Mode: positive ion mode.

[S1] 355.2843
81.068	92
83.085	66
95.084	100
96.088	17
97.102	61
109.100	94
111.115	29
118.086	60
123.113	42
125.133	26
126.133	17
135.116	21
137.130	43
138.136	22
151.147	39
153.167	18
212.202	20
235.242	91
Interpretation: The ion is C21H39O4+. A better scan would help confirm this. Observed at 6.5 min.

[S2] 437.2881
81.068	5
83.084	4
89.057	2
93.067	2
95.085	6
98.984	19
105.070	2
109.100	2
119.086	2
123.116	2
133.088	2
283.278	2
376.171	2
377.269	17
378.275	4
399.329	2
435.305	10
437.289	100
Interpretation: Small ions: 109.100 C8H13+, 95.085 C7H11+, 83.084 C6H11+. Observed at 6.5 min.

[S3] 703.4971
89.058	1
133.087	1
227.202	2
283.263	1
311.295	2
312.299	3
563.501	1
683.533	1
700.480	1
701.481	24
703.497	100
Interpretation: Ion formula probably C36H72NaO11+. Observed at 7.6 min.

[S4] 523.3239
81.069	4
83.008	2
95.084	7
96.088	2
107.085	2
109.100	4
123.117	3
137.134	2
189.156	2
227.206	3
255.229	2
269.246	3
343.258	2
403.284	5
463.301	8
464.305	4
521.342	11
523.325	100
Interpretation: Losses from the precursor: C2H4O2 to 463.301, C6H12O6 to 343.258. Ion formula probably C27H48NaO8+. Confidence 0.58. Observed at 6.3 min.
Candidates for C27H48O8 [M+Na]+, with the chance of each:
2,3-diacetyloxypropyl 12-acetyloxyoctadecanoate, CCCCCCC(CCCCCCCCCCC(=O)OCC(COC(C)=O)OC(C)=O)OC(C)=O 38%
none of these 62%

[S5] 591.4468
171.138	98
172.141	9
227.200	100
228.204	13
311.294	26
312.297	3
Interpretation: Likely CCCCCCCCCCCC(=O)OCCOCCOCCOCCOCCOCCOC(=O)CCCCCCC or a close isomer (C32H62O9, [M+H]+). Confidence 0.73. Observed at 7.5 min.
Candidates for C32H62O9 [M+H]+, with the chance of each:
CCCCCCCCCCCC(=O)OCCOCCOCCOCCOCCOCCOC(=O)CCCCCCC 73%
CCCCCCCCCCCC(=O)OCCOCCOCCOCCOCCOCCOC(=O)C(CC)CCCC 3%
none of these 24%

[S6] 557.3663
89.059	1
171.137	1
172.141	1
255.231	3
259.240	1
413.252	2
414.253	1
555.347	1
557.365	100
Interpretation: Ion formula probably C28H54NaO9+. Confidence 0.66. Observed at 6.3 min.
Candidates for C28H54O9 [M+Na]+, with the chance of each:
CCCCC(CC)C(=O)OCCOCCOCCOCCOCCOCCOC(=O)C(CC)CCCC 30%
CCCCCCCC(=O)OCCOCCOCCOCCOCCOCCOC(=O)CCCCCCC 18%
CCCCCCCC(=O)OCCOCCOCCOCCOCCOCCOC(=O)C(CC)CCCC 9%
none of these 43%

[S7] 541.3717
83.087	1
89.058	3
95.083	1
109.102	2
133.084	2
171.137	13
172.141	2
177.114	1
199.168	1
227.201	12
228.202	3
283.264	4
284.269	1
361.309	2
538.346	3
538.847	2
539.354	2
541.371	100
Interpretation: [M+Na]+ of C28H54O8; a weak lead is CCCCCCCCCCCCCCCCCC(=O)OCCOCCOCCOCCOCC(=O)O or something close to it. A better scan would help confirm this. Confidence 0.69. Observed at 7.0 min.
Candidates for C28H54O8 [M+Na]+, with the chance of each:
CCCCCCCCCCCCCCCCCC(=O)OCCOCCOCCOCCOCC(=O)O 69%
none of these 31%

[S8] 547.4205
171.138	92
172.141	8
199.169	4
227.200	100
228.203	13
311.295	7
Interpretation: [M+H]+ of C30H58O8; a weak lead is CCCCCCCCCCCC(=O)OCCOCCOCCOCCOCCOC(=O)CCCCCCC or something close to it. Likely class: Glycerolipids. Confidence 0.70. Observed at 7.6 min.
Candidates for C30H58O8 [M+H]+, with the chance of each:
CCCCCCCCCCCC(=O)OCCOCCOCCOCCOCCOC(=O)CCCCCCC 70%
CCCCCCCCCCCC(=O)OCCOCCOCCOCCOCCOC(=O)C(CC)CCCC 8%
none of these 22%

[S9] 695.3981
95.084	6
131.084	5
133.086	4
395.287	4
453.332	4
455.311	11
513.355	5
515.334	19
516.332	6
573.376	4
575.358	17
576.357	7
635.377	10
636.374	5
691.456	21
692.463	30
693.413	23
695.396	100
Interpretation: Losses from the precursor: C6H12O6 to 515.334. Small ions: 131.084 C10H11+. Observed at 6.2 min.

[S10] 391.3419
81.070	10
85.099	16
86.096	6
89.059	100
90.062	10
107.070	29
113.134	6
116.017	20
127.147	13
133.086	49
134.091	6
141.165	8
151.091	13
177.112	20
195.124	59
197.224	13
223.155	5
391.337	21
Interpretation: [M+H]+ of C22H46O5; a weak lead is 2-[2-[2-(2-tetradecoxyethoxy)ethoxy]ethoxy]ethanol, CCCCCCCCCCCCCCOCCOCCOCCOCCO or something close to it. Likely class: Organooxygen compounds. A better scan would help confirm this. Confidence 0.67. Observed at 6.5 min.
Candidates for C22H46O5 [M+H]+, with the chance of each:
2-[2-[2-(2-tetradecoxyethoxy)ethoxy]ethoxy]ethanol, CCCCCCCCCCCCCCOCCOCCOCCOCCO 67%
none of these 33%

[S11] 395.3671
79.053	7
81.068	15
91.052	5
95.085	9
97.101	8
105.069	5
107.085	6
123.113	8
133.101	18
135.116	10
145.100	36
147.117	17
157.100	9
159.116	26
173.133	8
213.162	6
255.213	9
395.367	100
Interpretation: Ion formula probably C29H47+. Likely class: Steroids and steroid derivatives. Confidence 0.88. Observed at 6.2 min.
Candidates, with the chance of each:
Ikshusterol, CCC(CCC(C)C1CCC2C3C(O)C=C4CC(O)CCC4(C)C3CCC12C)C(C)C as [M+H-2H2O]+ 19%
Stigmast-4-ene-3,6-diol, CCC(CCC(C)C1CCC2C3CC(O)C4=CC(O)CCC4(C)C3CCC12C)C(C)C as [M+H-2H2O]+ 4%
CCC(CCC(C)C1CCC2C3C=CC4=CC=CCC4(C)C3CCC12C)C(C)C as [M+H]+ 4%
none of these 73%

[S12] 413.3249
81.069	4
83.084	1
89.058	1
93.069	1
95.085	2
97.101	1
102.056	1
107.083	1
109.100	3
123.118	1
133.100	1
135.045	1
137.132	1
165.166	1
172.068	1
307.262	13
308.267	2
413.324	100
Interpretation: [M+Na]+ of C22H46O5; a weak lead is 2-[2-[2-(2-tetradecoxyethoxy)ethoxy]ethoxy]ethanol, CCCCCCCCCCCCCCOCCOCCOCCOCCO or something close to it. Likely class: Organooxygen compounds. Another ion of the same compound would help confirm this. Confidence 0.67. Observed at 6.4 min.

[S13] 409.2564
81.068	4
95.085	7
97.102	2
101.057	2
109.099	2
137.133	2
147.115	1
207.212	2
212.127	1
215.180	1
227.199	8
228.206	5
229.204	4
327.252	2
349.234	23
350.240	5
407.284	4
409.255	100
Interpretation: Losses from the precursor: C2H4O2 to 349.234. Ion formula probably C21H38NaO6+. Confidence 0.59. Observed at 5.8 min.

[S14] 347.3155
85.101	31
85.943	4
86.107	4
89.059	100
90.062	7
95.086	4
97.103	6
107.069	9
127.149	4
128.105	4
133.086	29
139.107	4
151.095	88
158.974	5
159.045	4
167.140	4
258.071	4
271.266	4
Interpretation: [M+H]+ of C20H42O4; a weak lead is 2-[2-(2-tetradecoxyethoxy)ethoxy]ethanol, CCCCCCCCCCCCCCOCCOCCOCCO or something close to it. Likely class: Organooxygen compounds. Confidence 0.69. Observed at 6.5 min.
Candidates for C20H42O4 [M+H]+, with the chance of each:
2-[2-(2-tetradecoxyethoxy)ethoxy]ethanol, CCCCCCCCCCCCCCOCCOCCOCCO 69%
none of these 31%

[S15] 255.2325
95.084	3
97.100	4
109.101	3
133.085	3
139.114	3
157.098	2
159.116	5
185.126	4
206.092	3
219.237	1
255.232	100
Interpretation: Ion formula probably C16H31O2+. Observed at 6.1 min.

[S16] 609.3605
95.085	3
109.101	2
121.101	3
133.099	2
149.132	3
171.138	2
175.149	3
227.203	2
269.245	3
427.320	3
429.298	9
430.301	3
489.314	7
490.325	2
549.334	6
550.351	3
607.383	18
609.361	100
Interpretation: Losses from the precursor: C2H4O2 to 549.334. Small ions: 149.132 C11H17+, 121.101 C9H13+, 95.085 C7H11+. Observed at 6.2 min.

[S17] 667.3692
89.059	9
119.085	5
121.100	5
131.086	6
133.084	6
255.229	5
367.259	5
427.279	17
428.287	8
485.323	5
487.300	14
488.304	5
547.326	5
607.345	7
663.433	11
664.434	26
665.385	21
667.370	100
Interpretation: Losses from the precursor: C2H4O2 to 607.345. Small ions: 121.100 C9H13+, 119.085 C9H11+, 89.059 C4H9O2+. Commonly read as 89.059 (polyethylene glycol unit), though other structures fit. Observed at 5.8 min.

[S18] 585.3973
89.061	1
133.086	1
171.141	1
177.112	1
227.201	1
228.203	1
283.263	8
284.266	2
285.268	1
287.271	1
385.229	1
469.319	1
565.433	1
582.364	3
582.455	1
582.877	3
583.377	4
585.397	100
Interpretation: The ion is C30H58NaO9+. A better scan would help confirm this. Observed at 7.0 min.

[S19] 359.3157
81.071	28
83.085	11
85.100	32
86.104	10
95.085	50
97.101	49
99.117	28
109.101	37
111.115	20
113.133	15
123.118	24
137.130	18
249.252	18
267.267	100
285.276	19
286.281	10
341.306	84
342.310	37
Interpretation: Probably MG 18:0, C21H42O4, as [M+H]+. Confidence 0.75. Observed at 7.0 min.

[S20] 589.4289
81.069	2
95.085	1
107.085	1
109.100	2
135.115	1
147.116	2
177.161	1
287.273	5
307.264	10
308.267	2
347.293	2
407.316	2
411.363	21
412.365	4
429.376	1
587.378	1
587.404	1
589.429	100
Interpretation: Small ions: 147.116 C11H15+, 95.085 C7H11+, 81.069 C6H9+. Observed at 6.4 min.

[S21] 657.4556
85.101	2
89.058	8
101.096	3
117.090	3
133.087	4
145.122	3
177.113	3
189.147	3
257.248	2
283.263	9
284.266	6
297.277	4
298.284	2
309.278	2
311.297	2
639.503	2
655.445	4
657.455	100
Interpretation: [M+Na]+ of C34H66O10; a weak lead is CCCCCCCCCCCCCCCCCC(=O)OCCOCCOCCOCCOCCOCCOCCOC(C)=O or something close to it. Likely class: Fatty Acyls. A better scan would help confirm this. Confidence 0.58. Observed at 7.0 min.
Candidates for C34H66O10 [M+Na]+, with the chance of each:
CCCCCCCCCCCCCCCCCC(=O)OCCOCCOCCOCCOCCOCCOCCOC(C)=O 58%
none of these 42%

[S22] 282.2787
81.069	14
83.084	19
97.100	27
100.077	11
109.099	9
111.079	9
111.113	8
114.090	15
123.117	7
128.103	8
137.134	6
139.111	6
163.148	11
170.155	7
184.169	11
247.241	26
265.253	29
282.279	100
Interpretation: Losses from the precursor: H2O + NH3 to 247.241. The ion is C18H36NO+. Likely class: Fatty Acyls. Confidence 0.99. Observed at 6.4 min.

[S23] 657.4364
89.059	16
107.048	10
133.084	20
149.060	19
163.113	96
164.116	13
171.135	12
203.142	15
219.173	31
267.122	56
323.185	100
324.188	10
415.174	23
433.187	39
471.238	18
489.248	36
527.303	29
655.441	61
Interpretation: [M+H]+ of C39H60O8; a weak lead is CC(C)(C)c1cc(CCC(=O)OCC(CO)(CO)COC(=O)CCc2cc(C(C)(C)C)c(O)c(C(C)(C)C)c2)cc(C(C)(C)C)c1O or something close to it. Likely class: Benzene and substituted derivatives. Confidence 0.51. Observed at 6.5 min.
Candidates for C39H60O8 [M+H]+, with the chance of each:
CC(C)(C)c1cc(CCC(=O)OCC(CO)(CO)COC(=O)CCc2cc(C(C)(C)C)c(O)c(C(C)(C)C)c2)cc(C(C)(C)C)c1O 45%
CC(C)(C)c1cc(CCC(=O)OCC(C)(COC(=O)CCc2cc(C(C)(C)C)c(O)c(C(C)(C)C)c2)C(O)O)cc(C(C)(C)C)c1O 4%
none of these 51%

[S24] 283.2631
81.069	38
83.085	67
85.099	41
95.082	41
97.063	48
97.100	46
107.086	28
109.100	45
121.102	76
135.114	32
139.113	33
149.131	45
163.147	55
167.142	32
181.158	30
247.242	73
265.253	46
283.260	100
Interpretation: The ion is C18H35O2+. Confidence 1.00. Observed at 6.9 min.

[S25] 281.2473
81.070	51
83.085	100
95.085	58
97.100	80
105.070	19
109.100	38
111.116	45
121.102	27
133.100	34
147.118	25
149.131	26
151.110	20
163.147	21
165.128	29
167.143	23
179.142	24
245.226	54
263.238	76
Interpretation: Losses from the precursor: 2 H2O to 245.226. Ion C18H33O2+, likely [M+H]+ of C18H32O2; structure open. Confidence 0.83. Observed at 6.4 min.

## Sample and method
Organism or sample type: Homo sapiens
Acquired on: maXis
Sample metadata: extract: 90% ethanol; method: RP C18 LC-MS/MS positive, maXis qTOF; material: feces (swab extract)
Dataset: AMG 500 antibiotics 09222016
